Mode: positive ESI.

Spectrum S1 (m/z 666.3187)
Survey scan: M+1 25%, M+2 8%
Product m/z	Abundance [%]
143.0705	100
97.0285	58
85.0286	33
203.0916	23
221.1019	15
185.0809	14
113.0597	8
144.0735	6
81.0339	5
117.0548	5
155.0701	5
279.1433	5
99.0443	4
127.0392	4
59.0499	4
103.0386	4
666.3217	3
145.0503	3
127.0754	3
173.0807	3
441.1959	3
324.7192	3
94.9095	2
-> Formula candidates: C26H52NO18+ (96% of fragment height). If C26H52NO18+: fragment formulas: 279.1433 C12H23O7+, 221.1019 C9H17O6+, 203.0916 C9H15O5+, 185.0809 C9H13O4+, 155.0701 C8H11O3+, 143.0705 C7H11O3+, 127.0392 C6H7O3+, 117.0548 C5H9O3+, 113.0597 C6H9O2+, 99.0443 C5H7O2+, 97.0285 C5H5O2+, 85.0286 C4H5O2+, 81.0339 C5H5O+. RT 129 s. Collision energy 30.

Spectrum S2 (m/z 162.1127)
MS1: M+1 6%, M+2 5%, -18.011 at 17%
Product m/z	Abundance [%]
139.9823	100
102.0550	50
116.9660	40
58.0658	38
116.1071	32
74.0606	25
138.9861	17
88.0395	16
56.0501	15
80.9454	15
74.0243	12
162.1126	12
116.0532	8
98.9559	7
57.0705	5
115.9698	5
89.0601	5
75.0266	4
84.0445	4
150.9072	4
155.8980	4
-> The ion is C7H16NO3+. Class: Carboxylic acids and derivatives. Confidence 0.98. RT 137 s. Collision energy 30.
Assigned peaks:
  m/z 56.0501 C3H6N+
  m/z 57.0705 C4H9+
  m/z 58.0658 C3H8N+
  m/z 74.0243 C2H4NO2+ (C5H12O lost)
  m/z 74.0606 C3H8NO+ (C4H8O2 lost)
  m/z 84.0445 C4H6NO+ (C3H10O2 lost)
  m/z 88.0395 C3H6NO2+ (C4H10O lost)
  m/z 89.0601 C4H9O2+ (C3H7NO lost)
  m/z 102.0550 C4H8NO2+ (C3H8O lost)
  m/z 116.1071 C6H14NO+ (CH2O2 lost)
  m/z 162.1126 C7H16NO3+ precursor

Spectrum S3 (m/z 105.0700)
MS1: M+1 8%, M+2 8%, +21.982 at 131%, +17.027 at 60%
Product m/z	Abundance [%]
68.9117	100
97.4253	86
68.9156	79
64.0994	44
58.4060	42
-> The ion is C8H9+. May be an in-source fragment. Much of the strong signal is not assigned to this ion. RT 141 s. Collision energy 30.

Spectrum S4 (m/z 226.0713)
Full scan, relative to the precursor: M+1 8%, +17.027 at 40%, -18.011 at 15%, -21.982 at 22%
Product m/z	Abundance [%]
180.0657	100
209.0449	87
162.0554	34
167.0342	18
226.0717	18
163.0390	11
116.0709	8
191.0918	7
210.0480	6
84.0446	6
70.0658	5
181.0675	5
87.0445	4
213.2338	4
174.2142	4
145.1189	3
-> [M+H]+ of C10H11NO5; best candidate, uncertain: 3-carboxytyrosine, NC(Cc1ccc(O)c(C(=O)O)c1)C(=O)O. Class: Carboxylic acids and derivatives. Confidence 0.54. RT 143 s. Collision energy 30.
Assigned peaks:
  m/z 70.0658 C4H8N+
  m/z 84.0446 C4H6NO+
  m/z 87.0445 C4H7O2+
  m/z 162.0554 C9H8NO2+ (CH2O2 + H2O lost)
  m/z 163.0390 C9H7O3+ (CH5NO2 lost)
  m/z 167.0342 C8H7O4+ (C2H5NO lost)
  m/z 180.0657 C9H10NO3+ (CH2O2 lost)
  m/z 209.0449 C10H9O5+ (NH3 lost)
  m/z 226.0717 C10H12NO5+ precursor
Possible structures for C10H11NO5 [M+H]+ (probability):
  3-carboxytyrosine, NC(Cc1ccc(O)c(C(=O)O)c1)C(=O)O, p=54%
  something else, p=46%

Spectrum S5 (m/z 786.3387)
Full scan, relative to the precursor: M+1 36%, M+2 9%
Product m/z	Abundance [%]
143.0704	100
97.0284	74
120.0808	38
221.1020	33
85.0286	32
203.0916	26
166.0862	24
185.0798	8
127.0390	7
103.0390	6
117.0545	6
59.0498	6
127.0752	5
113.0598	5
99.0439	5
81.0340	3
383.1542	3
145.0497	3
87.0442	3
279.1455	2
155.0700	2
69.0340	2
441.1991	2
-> Low-mass fragments fit 143.0704 C7H11O3+, 127.0390 C6H7O3+, 120.0808 C8H10N+, 117.0545 C5H9O3+, 103.0390 C4H7O3+, 97.0284 C5H5O2+, 85.0286 C4H5O2+, 59.0498 C3H7O+. Commonly read as 120.0808 (phenylalanine immonium), though other structures fit. RT 143 s. Collision energy 30.

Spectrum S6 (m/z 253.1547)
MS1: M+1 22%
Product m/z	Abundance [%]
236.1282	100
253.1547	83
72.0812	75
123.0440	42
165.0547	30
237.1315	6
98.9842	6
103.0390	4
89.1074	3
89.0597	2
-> Likely N-(4-aminobutyl)-3-(3,4-dihydroxyphenyl)propanimidic acid, NCCCCNC(=O)CCc1ccc(O)c(O)c1 (C13H20N2O3, [M+H]+). Class: Phenols. Confidence 0.77. RT 146 s. Collision energy 30.
Assigned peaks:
  m/z 72.0812 C4H10N+ from *CCCCN
  m/z 123.0440 C7H7O2+ from *Cc1ccc(O)c(O)c1
  m/z 165.0547 C9H9O3+ from *C(=O)CCc1ccc(O)c(O)c1
  m/z 236.1282 C13H18NO3+ (NH3 lost)
  m/z 253.1547 C13H21N2O3+ precursor
Possible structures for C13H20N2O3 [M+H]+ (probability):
  N-(4-aminobutyl)-3-(3,4-dihydroxyphenyl)propanimidic acid, NCCCCNC(=O)CCc1ccc(O)c(O)c1, p=77%
  something else, p=23%

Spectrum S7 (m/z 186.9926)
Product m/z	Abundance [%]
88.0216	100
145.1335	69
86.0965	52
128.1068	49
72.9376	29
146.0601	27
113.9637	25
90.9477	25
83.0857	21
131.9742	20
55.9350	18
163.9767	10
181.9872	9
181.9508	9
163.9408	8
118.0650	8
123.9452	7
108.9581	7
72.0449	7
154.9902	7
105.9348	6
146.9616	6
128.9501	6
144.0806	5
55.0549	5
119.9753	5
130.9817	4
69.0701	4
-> Likely iron adduct ion: FeC5H9NO3+. Confidence 0.89. The spectrum may be mixed. RT 148 s. Collision energy 30.

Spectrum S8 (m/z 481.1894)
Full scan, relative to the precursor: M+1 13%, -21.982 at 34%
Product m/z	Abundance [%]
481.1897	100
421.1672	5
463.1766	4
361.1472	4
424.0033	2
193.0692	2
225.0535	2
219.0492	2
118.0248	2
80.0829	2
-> Ion C18H34NaO13+, likely [M+Na]+ of C18H34O13; structure open. A better scan would help confirm this. Confidence 0.90. RT 152 s. Collision energy 30.
Assigned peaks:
  m/z 219.0492 C8H11O7+
  m/z 361.1472 C14H26NaO9+
  m/z 421.1672 C16H30NaO11+ (C2H4O2 lost)
  m/z 481.1897 C18H34NaO13+ precursor

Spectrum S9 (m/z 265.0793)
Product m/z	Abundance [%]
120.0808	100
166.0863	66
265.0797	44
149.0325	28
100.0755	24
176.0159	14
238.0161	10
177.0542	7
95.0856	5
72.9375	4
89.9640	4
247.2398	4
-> [M+Na]+ of C10H14N2O5; best candidate, uncertain: Thymidine, Cc1cn(C2CC(O)C(CO)O2)c(=O)[nH]c1=O. Confidence 0.67. The spectrum may be mixed. RT 157 s. Collision energy 30.
Assigned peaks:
  m/z 95.0856 C7H11+
  m/z 100.0755 C5H10NO+
  m/z 120.0808 C8H10N+
  m/z 149.0325 C5H6N2NaO2+
  m/z 166.0863 C9H12NO2+ (CH2NNaO3 lost)
  m/z 177.0542 C10H9O3+ (H5N2NaO2 lost)
  m/z 265.0797 C10H14N2NaO5+ precursor
Possible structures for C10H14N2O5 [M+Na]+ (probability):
  Thymidine, Cc1cn(C2CC(O)C(CO)O2)c(=O)[nH]c1=O, p=67%
  something else, p=33%

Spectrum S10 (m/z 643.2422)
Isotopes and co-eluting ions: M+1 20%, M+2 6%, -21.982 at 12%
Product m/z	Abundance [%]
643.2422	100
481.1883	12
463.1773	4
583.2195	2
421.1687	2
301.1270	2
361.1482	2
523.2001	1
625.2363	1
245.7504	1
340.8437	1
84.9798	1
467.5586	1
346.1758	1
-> Ion C24H44NaO18+, likely [M+Na]+ of C24H44O18; structure open. Class: Organooxygen compounds. Another ion of the same compound would help confirm this. Confidence 0.83. RT 158 s. Collision energy 30.
Assigned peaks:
  m/z 421.1687 C16H30NaO11+
  m/z 463.1773 C18H32NaO12+
  m/z 481.1883 C18H34NaO13+
  m/z 583.2195 C22H40NaO16+ (C2H4O2 lost)
  m/z 643.2422 C24H44NaO18+ precursor

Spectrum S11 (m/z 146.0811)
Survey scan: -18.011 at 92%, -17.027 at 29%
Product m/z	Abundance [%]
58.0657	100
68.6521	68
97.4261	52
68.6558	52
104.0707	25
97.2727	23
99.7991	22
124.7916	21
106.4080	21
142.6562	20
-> The ion is C6H12NO3+. A better scan would help confirm this. Much of the strong signal is not assigned to this ion. RT 165 s. Collision energy 30.

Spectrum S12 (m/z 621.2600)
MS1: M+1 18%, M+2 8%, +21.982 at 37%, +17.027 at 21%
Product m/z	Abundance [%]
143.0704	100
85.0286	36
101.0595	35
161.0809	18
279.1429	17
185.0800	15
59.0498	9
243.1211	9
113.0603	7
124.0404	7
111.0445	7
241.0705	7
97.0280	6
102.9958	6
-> Ion C24H45O18+, likely [M+H]+ of C24H44O18; structure open. Confidence 0.76. RT 176 s. Collision energy 30.
Assigned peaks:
  m/z 59.0498 C3H7O+
  m/z 85.0286 C4H5O2+
  m/z 97.0280 C5H5O2+
  m/z 101.0595 C5H9O2+
  m/z 111.0445 C6H7O2+
  m/z 113.0603 C6H9O2+
  m/z 143.0704 C7H11O3+
  m/z 161.0809 C7H13O4+
  m/z 185.0800 C9H13O4+
  m/z 241.0705 C11H13O6+
  m/z 279.1429 C12H23O7+

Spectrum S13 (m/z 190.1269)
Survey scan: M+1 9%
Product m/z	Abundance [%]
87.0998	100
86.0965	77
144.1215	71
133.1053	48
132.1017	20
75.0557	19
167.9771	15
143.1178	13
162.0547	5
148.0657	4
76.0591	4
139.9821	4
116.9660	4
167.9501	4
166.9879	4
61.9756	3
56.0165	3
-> The ion is C8H17N2O3+. The selected precursor is its M+1 isotope peak. RT 189 s. Collision energy 30.

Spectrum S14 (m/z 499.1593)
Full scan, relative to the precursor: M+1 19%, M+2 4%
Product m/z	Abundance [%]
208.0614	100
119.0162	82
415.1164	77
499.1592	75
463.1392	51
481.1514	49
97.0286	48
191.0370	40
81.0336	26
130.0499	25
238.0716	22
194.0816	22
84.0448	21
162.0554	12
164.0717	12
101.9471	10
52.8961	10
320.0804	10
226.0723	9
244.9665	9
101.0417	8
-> Losses from the precursor: 2 H2O to 463.1392. Low-mass fragments fit 130.0499 C5H8NO3+, 97.0286 C5H5O2+, 84.0448 C4H6NO+, 81.0336 C5H5O+. Commonly read as 84.0448 (glutamate or glutamine fragment), though other structures fit. Formula candidates: C18H31N2O12S+ (88% of fragment height). RT 192 s. Collision energy 30.

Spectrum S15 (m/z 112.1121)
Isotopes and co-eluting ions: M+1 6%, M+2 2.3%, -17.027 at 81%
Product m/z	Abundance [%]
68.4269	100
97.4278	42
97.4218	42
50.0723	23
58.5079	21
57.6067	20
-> Ion formula probably C7H14N+. May be an in-source fragment. Much of the strong signal is not assigned to this ion. RT 199 s. Collision energy 30.

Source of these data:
Acquired on: Thermo Scientific Q Exactive Plus
MassIVE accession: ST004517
